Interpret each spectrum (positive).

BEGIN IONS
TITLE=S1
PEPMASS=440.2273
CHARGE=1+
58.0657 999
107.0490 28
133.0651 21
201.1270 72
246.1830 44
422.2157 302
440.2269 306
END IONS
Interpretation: [M+H]+ of C22H33NO8; a weak lead is CN(C)CC(c1ccc(OC2OC(C(=O)O)C(O)C(O)C2O)cc1)C1(O)CCCCC1 or something close to it. Class: Organooxygen compounds. Confidence 0.68.
Peak assignments: 440.2269 C22H34NO8+ (precursor); 422.2157 C22H32NO7+; 246.1830 C16H24NO+; 201.1270 C14H17O+; 58.0657 C3H8N+
Candidates for C22H33NO8 [M+H]+, with the chance of each: CN(C)CC(c1ccc(OC2OC(C(=O)O)C(O)C(O)C2O)cc1)C1(O)CCCCC1 (0.68); other (0.32)

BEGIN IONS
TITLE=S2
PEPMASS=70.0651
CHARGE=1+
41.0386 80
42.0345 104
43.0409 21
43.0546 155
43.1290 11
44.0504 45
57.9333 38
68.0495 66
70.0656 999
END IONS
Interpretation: C4H8N+; most likely C4H7N as [M+H]+. No structure assigned. Confidence 0.84.
Peak assignments: 70.0656 C4H8N+ (precursor); 44.0504 C2H6N+; 43.0546 C3H7+; 42.0345 C2H4N+; 41.0386 C3H5+
Candidates for C4H7N [M+H]+, with the chance of each: 1-Pyrroline, C1=NCCC1 (0.37); other (0.63)

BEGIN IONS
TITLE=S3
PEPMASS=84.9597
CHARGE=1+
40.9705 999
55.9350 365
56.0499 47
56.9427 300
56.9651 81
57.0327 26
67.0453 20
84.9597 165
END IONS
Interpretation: Likely inorganic or metal-containing ion. Confidence 0.80.

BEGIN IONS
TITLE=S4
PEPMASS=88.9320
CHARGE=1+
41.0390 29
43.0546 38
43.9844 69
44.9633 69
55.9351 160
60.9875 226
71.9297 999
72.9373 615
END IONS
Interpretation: Likely inorganic or metal-containing ion. Confidence 0.80.

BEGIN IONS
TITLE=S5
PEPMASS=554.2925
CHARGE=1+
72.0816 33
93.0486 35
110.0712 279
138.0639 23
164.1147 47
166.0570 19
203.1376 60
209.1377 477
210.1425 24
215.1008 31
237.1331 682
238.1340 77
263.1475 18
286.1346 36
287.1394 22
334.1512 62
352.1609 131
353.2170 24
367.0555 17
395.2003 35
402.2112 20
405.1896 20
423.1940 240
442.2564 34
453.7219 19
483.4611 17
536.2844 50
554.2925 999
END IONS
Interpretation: C24H40N7O8+; most likely C24H39N7O8 as [M+H]+. No structure assigned. Class: Polypeptides. Confidence 0.88.
Peak assignments: 554.2925 C24H40N7O8+ (precursor); 536.2844 C24H38N7O7+; 423.1940 C18H27N6O6+; 352.1609 C15H22N5O5+; 203.1376 C9H19N2O3+; 110.0712 C5H8N3+; 72.0816 C4H10N+

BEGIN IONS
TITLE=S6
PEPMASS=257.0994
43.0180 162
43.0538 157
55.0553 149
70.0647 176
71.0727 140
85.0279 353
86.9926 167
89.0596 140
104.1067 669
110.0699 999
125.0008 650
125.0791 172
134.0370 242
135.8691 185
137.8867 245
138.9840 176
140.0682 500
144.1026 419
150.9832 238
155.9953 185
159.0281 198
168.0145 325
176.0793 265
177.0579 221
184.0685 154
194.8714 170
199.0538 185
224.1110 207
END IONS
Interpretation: Low-mass fragments fit 104.1067 C5H14NO+, 89.0596 C4H9O2+, 70.0647 C4H8N+, 55.0553 C4H7+, 43.0538 C3H7+, 43.0180 C2H3O+. Commonly read as 104.1067 (choline), 70.0647 (proline immonium), though other structures fit.

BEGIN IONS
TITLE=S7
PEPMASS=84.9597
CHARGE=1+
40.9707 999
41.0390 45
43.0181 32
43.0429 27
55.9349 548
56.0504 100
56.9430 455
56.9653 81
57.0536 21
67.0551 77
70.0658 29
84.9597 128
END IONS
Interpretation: Likely inorganic or metal-containing ion. Confidence 0.80.

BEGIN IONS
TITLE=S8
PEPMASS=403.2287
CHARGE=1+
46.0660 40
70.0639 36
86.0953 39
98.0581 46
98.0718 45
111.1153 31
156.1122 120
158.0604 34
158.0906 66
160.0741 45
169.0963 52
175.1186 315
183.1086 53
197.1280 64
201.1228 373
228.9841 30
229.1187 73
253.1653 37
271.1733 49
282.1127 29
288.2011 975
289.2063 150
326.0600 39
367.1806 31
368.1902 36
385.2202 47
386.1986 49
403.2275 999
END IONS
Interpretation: [M+H]+ of C16H30N6O6; a weak lead is Asp-Ile-Arg, CCC(C)C(NC(=O)C(N)CC(=O)O)C(=O)NC(CCCN=C(N)N)C(=O)O or something close to it. Confidence 0.50.
Peak assignments: 403.2275 C16H31N6O6+ (precursor); 385.2202 C16H29N6O5+; 288.2011 C12H26N5O3+; 229.1187 C10H17N2O4+; 201.1228 C9H17N2O3+; 197.1280 C10H17N2O2+; 183.1086 C4H15N4O4+; 175.1186 C6H15N4O2+; 169.0963 C8H13N2O2+; 156.1122 C7H14N3O+; 98.0718 C4H8N3+; 46.0660 C2H8N+
Candidates for C16H30N6O6 [M+H]+, with the chance of each: Asp-Ile-Arg, CCC(C)C(NC(=O)C(N)CC(=O)O)C(=O)NC(CCCN=C(N)N)C(=O)O (0.40); aspartylleucylarginine, CC(C)CC(NC(=O)C(N)CC(=O)O)C(=O)NC(CCCN=C(N)N)C(=O)O (0.06); glutamylvalylarginine, CC(C)C(NC(=O)C(N)CCC(=O)O)C(=O)NC(CCCN=C(N)N)C(=O)O (0.03); CCC(C)C(NC(=O)C(CO)NC=O)C(=O)NC(CCCN=C(N)N)C(=O)O (in silico) (0.03); other (0.48)

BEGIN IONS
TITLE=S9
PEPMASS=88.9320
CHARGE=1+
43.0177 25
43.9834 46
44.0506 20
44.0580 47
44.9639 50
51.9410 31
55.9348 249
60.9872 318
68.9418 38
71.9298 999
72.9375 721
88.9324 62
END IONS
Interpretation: Likely inorganic or metal-containing ion. Confidence 0.80.

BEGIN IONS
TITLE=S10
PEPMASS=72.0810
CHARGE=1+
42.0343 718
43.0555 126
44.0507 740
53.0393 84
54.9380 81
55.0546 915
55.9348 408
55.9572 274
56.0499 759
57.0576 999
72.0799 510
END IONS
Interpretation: C4H10N+; most likely C4H9N as [M+H]+. No structure assigned. Confidence 0.96.
Peak assignments: 72.0799 C4H10N+ (precursor); 56.0499 C3H6N+; 55.0546 C4H7+; 44.0507 C2H6N+; 43.0555 C3H7+; 42.0343 C2H4N+

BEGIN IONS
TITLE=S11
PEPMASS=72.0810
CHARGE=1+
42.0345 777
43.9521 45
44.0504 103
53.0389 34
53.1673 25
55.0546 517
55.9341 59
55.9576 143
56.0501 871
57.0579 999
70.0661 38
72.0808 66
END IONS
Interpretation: Composition C4H10N+; not identified further. Possibly formed in the source. Confidence 0.97.
Peak assignments: 72.0808 C4H10N+ (precursor); 56.0501 C3H6N+; 55.0546 C4H7+; 44.0504 C2H6N+; 42.0345 C2H4N+

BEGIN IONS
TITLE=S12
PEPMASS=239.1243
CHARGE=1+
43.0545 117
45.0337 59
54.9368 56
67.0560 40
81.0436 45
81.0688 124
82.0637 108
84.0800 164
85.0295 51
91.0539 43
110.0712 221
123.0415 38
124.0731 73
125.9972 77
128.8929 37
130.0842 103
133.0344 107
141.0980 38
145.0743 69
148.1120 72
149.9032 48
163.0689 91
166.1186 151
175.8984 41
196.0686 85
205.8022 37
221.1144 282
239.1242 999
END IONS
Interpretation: Neutral losses: H2O to 221.1144. Low-mass fragments fit 148.1120 C10H14N+, 85.0295 C4H5O2+, 84.0800 C5H10N+, 45.0337 C2H5O+, 43.0545 C3H7+. Commonly read as 84.0800 (lysine or pipecolate immonium), though other structures fit.

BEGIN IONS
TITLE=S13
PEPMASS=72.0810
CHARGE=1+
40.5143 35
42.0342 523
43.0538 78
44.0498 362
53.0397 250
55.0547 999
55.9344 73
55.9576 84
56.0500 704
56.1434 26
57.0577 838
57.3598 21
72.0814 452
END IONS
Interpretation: Composition C4H10N+; not identified further. Possibly formed in the source. Confidence 0.97.
Peak assignments: 72.0814 C4H10N+ (precursor); 56.0500 C3H6N+; 55.0547 C4H7+; 44.0498 C2H6N+; 43.0538 C3H7+; 42.0342 C2H4N+

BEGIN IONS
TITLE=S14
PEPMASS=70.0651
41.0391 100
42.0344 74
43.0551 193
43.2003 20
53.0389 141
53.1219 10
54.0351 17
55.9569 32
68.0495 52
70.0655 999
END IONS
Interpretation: C4H8N+; most likely C4H7N as [M+H]+. No structure assigned. Confidence 0.87.
Peak assignments: 70.0655 C4H8N+ (precursor); 54.0351 C3H4N+; 53.0389 C4H5+; 43.0551 C3H7+; 42.0344 C2H4N+; 41.0391 C3H5+

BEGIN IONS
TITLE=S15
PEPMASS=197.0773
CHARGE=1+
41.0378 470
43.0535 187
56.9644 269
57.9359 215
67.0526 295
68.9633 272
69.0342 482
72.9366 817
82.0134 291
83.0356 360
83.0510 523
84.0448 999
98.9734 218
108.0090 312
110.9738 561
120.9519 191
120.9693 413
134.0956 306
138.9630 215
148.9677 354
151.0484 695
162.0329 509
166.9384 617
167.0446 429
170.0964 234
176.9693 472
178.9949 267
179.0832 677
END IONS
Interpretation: Low-mass fragments fit 43.0535 C3H7+, 41.0378 C3H5+.

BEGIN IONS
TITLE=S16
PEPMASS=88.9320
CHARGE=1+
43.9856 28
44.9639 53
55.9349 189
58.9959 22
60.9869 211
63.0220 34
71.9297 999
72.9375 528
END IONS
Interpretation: Likely inorganic or metal-containing ion. Confidence 0.80.

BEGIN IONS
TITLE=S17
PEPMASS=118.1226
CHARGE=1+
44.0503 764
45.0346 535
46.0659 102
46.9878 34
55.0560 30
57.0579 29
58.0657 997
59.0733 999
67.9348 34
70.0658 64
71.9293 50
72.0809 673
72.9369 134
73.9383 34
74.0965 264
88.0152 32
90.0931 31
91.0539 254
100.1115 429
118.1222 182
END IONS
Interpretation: Likely N,N-Diethylethanolamine, CCN(CC)CCO (C6H15NO, [M+H]+). Class: Organonitrogen compounds. Confidence 0.79.
Peak assignments: 118.1222 C6H16NO+ (precursor); 100.1115 C6H14N+; 74.0965 C4H12N+; 72.0809 C4H10N+; 70.0658 C4H8N+; 58.0657 C3H8N+; 46.0659 C2H8N+; 45.0346 C2H5O+; 44.0503 C2H6N+
Candidates for C6H15NO [M+H]+, with the chance of each: N,N-Diethylethanolamine, CCN(CC)CCO (0.79); other (0.21)

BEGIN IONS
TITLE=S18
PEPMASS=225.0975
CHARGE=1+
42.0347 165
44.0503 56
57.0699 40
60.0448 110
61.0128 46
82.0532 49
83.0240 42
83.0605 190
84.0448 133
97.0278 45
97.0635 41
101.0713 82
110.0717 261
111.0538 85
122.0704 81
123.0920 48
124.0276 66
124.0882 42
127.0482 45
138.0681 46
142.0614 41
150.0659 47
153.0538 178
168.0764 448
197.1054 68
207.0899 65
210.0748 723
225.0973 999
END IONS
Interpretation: [M+H]+ of C9H12N4O3; best candidate, uncertain: Theacrine, Cn1c(=O)c2c(n(C)c1=O)n(C)c(=O)n2C. Class: Imidazopyrimidines. Confidence 0.69.
Peak assignments: 225.0973 C9H13N4O3+ (precursor); 168.0764 C7H10N3O2+; 150.0659 C7H8N3O+; 142.0614 C5H8N3O2+; 123.0920 C7H11N2+; 122.0704 C6H8N3+; 111.0538 C5H7N2O+; 110.0717 C5H8N3+; 101.0713 C4H9N2O+; 97.0278 C5H5O2+; 84.0448 C4H6NO+; 83.0605 C4H7N2+; 83.0240 C3H3N2O+; 60.0448 C2H6NO+; 57.0699 C4H9+; 44.0503 C2H6N+; 42.0347 C2H4N+
Candidates for C9H12N4O3 [M+H]+, with the chance of each: Theacrine, Cn1c(=O)c2c(n(C)c1=O)n(C)c(=O)n2C (0.69); 7-hydroxy-3,5,8-trimethyl-1H-pteridine-2,4-dione, CN1C=C(O)N(C)c2[nH]c(=O)n(C)c(=O)c21 (0.04); 1,3,5,7-tetramethylpurine-2,6,8-trione, CN1C(=O)N(C)C2=NC(=O)N(C)C2(C)C1=O (0.03); other (0.24)

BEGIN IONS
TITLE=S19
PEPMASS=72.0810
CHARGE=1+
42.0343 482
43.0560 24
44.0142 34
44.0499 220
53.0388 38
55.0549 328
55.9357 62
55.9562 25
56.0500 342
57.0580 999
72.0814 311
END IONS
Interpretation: Composition C4H10N+; not identified further. Possibly formed in the source. Confidence 0.97.
Peak assignments: 72.0814 C4H10N+ (precursor); 56.0500 C3H6N+; 55.0549 C4H7+; 44.0499 C2H6N+; 42.0343 C2H4N+

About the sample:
Organism or sample type: Homo sapiens
Mass spectrometer: 6545 Q-TOF LC/MS
Title: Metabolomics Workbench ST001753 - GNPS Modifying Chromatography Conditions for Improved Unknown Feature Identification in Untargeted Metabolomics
Tags: GNPS
